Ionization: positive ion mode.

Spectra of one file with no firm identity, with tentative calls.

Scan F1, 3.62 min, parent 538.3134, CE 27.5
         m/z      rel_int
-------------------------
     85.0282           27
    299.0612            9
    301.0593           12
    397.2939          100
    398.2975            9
Losses from the precursor: C2H8NO4P to 397.2939. Assigned ions: 397.2939 C23H41O5+, 85.0282 C4H5O2+. Best ion formula, uncertain: C25H49NO9P+. Class: Glycerophospholipids. Estimated probability 0.90.

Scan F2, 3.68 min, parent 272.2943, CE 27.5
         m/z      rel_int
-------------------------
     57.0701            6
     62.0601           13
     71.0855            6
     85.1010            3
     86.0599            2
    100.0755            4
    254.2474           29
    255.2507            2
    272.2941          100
Assigned ions: 85.1010 C6H13+, 71.0855 C5H11+, 62.0601 C2H8NO+, 57.0701 C4H9+. C17H38NO+; most likely C17H37NO as [M+H]+. No structure assigned.

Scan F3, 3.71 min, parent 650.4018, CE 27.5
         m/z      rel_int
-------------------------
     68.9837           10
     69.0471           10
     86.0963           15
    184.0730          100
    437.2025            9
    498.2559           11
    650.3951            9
Best ion formula, uncertain: C32H61NO10P+. Class: Glycerophospholipids. Estimated probability 0.72.

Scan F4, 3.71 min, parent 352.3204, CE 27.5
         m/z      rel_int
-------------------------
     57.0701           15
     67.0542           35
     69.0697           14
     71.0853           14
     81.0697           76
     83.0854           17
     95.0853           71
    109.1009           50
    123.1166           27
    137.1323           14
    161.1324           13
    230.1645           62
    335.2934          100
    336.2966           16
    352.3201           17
Losses from the precursor: NH3 to 335.2934. Peaks explained: 335.2934 C22H39O2+, 109.1009 C8H13+, 95.0853 C7H11+, 81.0697 C6H9+. Tentatively the lipid FA 22:3 (C22H38O2, [M+NH4]+). Estimated probability 0.52.

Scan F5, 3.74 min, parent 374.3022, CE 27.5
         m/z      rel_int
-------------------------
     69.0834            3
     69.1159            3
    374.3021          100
Ion formula C22H41NNaO2+; adduct and structure open. This ion alone may not settle the call.

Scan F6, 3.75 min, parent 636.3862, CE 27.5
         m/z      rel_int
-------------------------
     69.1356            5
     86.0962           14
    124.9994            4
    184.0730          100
Assigned ions: 124.9994 C2H6O4P+, 86.0962 C5H12N+. Best ion formula, uncertain: C31H59NO10P+.

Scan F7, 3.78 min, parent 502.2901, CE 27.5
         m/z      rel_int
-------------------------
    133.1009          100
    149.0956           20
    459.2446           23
Likely the lipid LPE 18:1 (C23H46NO7P, [M+Na]+). This ion alone may not settle the call. Estimated probability 0.79.

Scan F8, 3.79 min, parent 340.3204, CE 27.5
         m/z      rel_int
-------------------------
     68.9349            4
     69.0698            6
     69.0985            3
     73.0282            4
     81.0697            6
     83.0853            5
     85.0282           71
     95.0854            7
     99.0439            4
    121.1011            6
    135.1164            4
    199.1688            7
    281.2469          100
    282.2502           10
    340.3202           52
Losses from the precursor: C3H9N to 281.2469. Tentatively the lipid FA 16:1 ester of choline (C21H42NO2, [M]+). Estimated probability 0.59.

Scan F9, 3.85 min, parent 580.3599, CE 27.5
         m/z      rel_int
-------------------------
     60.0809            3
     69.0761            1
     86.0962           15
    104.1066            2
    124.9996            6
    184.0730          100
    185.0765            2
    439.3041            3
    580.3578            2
Main product ions: 124.9996 C2H6O4P+, 86.0962 C5H12N+. C28H55NO9P+; most likely C28H54NO9P as [M+H]+. No structure assigned. Estimated probability 0.94.

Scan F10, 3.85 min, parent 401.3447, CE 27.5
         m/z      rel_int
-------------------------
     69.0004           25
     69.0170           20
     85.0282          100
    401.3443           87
Ion formula C23H46NO4+; adduct and structure open. Class: Fatty Acyls. The selected precursor is its M+1 isotope peak. Estimated probability 0.97.

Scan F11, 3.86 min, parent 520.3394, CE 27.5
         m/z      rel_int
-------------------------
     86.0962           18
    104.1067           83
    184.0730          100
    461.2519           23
Fragment formulas: 104.1067 C5H14NO+, 86.0962 C5H12N+. Tentatively the lipid LPC 18:2 (C26H50NO7P, [M+H]+). Estimated probability 0.60.

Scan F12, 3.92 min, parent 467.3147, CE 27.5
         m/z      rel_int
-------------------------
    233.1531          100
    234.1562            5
Best ion formula, uncertain: C30H43O4+. Estimated probability 0.78.

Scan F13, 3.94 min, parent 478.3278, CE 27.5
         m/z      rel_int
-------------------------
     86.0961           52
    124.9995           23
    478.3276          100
Tentatively the lipid LPC 16:0 (C24H50NO7P, [M+H-H2O]+). This ion alone may not settle the call. Estimated probability 0.50.

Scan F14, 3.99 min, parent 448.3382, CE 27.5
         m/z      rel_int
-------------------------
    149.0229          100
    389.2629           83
Ion formula C25H47NNaO4+; adduct and structure open. This ion alone may not settle the call.

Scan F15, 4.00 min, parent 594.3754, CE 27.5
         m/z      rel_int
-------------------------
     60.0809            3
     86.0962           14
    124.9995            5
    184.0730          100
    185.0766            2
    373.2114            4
Likely the lipid PC 21:1;O (C29H57NO9P, [M]+). Estimated probability 0.84.

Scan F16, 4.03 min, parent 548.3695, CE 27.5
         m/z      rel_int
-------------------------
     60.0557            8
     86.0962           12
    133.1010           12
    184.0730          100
Assigned ions: 133.1010 C10H13+, 86.0962 C5H12N+. Likely the lipid LPC 20:2 or its isomer PC O-20:2 (C28H54NO7P, [M+H]+). Estimated probability 0.78.

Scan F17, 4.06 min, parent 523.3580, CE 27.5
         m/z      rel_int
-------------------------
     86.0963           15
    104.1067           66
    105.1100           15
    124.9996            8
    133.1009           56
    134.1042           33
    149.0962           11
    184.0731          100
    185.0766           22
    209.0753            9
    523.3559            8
Ion formula C26H53NO7P+; adduct and structure open. The selected precursor is its M+1 isotope peak. Estimated probability 0.98.

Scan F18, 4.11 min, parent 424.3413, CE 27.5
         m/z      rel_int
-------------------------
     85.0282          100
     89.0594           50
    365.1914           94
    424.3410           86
Best ion formula, uncertain: C25H46NO4+. Estimated probability 0.55.

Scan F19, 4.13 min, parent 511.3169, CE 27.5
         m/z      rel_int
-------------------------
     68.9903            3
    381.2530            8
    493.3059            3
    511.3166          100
Losses from the precursor: H2O to 493.3059. Assigned ions: 493.3059 C25H46N2NaO4S+, 381.2530 C19H38N2NaO2S+. Best ion formula, uncertain: C25H48N2NaO5S+. Estimated probability 0.69.
